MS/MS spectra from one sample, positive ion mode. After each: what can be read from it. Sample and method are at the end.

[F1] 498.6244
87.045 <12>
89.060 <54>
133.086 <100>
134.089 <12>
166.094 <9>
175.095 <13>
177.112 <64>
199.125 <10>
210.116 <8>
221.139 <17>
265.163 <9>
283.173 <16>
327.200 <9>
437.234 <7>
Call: Small ions: 89.060 C4H9O2+, 87.045 C4H7O2+. Retention time: 3.8 min.

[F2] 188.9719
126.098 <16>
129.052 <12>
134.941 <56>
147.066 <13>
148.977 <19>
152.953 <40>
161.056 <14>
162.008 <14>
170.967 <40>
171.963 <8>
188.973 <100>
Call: Likely inorganic or metal-containing ion. This scan alone may not settle the call. Retention time: 4.1 min.

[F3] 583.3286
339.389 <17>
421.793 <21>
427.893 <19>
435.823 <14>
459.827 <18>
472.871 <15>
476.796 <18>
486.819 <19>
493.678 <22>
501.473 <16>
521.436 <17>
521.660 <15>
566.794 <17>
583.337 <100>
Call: Ion formula probably C25H52NaO13+. This ion alone may not settle the call. Much of the strong signal is not assigned to this ion. Retention time: 3.2 min.

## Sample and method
Species: Homo sapiens
MS platform: maXis
Clinical group: healthy
Extract: ethanol-water 1:1
Material: facial skin swab
Method: C18 reverse phase, ESI positive, maXis
Dataset: Shiseido skin samples
